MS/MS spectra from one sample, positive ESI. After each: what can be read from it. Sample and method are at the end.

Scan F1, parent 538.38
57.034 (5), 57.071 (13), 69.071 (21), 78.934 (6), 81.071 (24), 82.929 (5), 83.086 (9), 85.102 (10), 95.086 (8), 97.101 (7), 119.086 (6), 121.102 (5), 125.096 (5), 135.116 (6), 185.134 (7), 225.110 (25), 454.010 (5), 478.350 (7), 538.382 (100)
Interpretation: Best ion formula, uncertain: C29H54NaO7+. What was isolated is the M+1 isotope of that ion. Estimated probability 0.68. Eluted at 8.4 min.

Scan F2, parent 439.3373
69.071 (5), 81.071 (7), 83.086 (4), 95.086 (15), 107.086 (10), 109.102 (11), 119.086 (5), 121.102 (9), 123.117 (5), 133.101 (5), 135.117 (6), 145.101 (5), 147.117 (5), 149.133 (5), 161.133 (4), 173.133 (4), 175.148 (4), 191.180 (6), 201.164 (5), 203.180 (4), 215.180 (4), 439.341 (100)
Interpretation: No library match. Formula: undetermined. Low-mass fragments fit 173.133 C13H17+, 161.133 C12H17+, 149.133 C11H17+, 147.117 C11H15+, 145.101 C11H13+, 119.086 C9H11+, 109.102 C8H13+, 107.086 C8H11+, 95.086 C7H11+, 83.086 C6H11+, 81.071 C6H9+, 69.071 C5H9+. Eluted at 8.4 min.

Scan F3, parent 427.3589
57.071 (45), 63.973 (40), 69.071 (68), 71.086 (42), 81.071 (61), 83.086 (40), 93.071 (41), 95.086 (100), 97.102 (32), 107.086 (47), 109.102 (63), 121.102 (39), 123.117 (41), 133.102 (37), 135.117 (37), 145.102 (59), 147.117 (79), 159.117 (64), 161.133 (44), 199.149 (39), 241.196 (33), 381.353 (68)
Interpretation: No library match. Formula: undetermined. Low-mass fragments fit 161.133 C12H17+, 159.117 C12H15+, 147.117 C11H15+, 145.102 C11H13+, 109.102 C8H13+, 107.086 C8H11+, 97.102 C7H13+, 95.086 C7H11+, 93.071 C7H9+, 83.086 C6H11+, 81.071 C6H9+, 71.086 C5H11+, 69.071 C5H9+. Eluted at 8.4 min.

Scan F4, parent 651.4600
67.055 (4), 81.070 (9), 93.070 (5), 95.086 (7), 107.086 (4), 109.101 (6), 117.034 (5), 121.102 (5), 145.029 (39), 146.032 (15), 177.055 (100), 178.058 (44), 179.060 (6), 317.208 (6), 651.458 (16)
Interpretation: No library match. Formula: undetermined. Low-mass fragments fit 109.101 C8H13+, 95.086 C7H11+, 81.070 C6H9+. Eluted at 8.4 min.

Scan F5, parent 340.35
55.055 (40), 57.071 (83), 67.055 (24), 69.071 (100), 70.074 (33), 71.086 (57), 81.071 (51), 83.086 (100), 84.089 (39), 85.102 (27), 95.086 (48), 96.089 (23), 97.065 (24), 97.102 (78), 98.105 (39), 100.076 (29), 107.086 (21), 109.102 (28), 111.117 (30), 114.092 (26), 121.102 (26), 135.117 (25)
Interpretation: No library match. Formula: undetermined. Low-mass fragments fit 114.092 C6H12NO+, 111.117 C8H15+, 109.102 C8H13+, 107.086 C8H11+, 100.076 C5H10NO+, 97.102 C7H13+, 97.065 C6H9O+, 95.086 C7H11+, 85.102 C6H13+, 83.086 C6H11+, 81.071 C6H9+, 71.086 C5H11+, 69.071 C5H9+, 67.055 C5H7+, 57.071 C4H9+, 55.055 C4H7+. Eluted at 8.4 min.

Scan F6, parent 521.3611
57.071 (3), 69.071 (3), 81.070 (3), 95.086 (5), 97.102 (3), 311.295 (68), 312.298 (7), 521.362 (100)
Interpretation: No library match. Formula: undetermined. Low-mass fragments fit 95.086 C7H11+. Eluted at 8.4 min.

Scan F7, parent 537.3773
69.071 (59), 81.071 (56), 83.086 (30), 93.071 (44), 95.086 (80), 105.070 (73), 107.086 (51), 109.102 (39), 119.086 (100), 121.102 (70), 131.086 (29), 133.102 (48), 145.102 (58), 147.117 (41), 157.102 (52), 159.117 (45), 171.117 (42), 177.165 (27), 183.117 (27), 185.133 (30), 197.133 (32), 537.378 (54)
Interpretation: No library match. Formula: undetermined. Low-mass fragments fit 171.117 C13H15+, 159.117 C12H15+, 157.102 C12H13+, 147.117 C11H15+, 145.102 C11H13+, 131.086 C10H11+, 119.086 C9H11+, 109.102 C8H13+, 107.086 C8H11+, 105.070 C8H9+, 95.086 C7H11+, 93.071 C7H9+, 83.086 C6H11+, 81.071 C6H9+, 69.071 C5H9+. Eluted at 8.4 min.

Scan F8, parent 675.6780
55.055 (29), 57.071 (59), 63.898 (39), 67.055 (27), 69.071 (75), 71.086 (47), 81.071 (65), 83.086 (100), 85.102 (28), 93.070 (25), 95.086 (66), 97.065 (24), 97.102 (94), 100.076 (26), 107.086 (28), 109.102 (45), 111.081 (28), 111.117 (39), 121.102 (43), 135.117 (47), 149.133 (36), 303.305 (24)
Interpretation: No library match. Formula: undetermined. Low-mass fragments fit 149.133 C11H17+, 111.117 C8H15+, 111.081 C7H11O+, 109.102 C8H13+, 107.086 C8H11+, 100.076 C5H10NO+, 97.102 C7H13+, 97.065 C6H9O+, 95.086 C7H11+, 93.070 C7H9+, 85.102 C6H13+, 83.086 C6H11+, 81.071 C6H9+, 71.086 C5H11+, 69.071 C5H9+, 67.055 C5H7+, 57.071 C4H9+, 55.055 C4H7+. Eluted at 8.4 min.

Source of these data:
Organism: Euphorbiaceae
Mass spectrometer: Q-Exactive Plus
Preparation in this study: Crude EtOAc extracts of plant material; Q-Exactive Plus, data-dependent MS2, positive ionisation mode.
Method: Q-Exactive Plus, ddMS2, positive mode
Extract: ethyl acetate
Setting: New Caledonia
Material: plant crude extract
Dataset: New Caledonian Euphorbiaceae part1
Keywords: euphorbiaceae, new-caledonia
Repository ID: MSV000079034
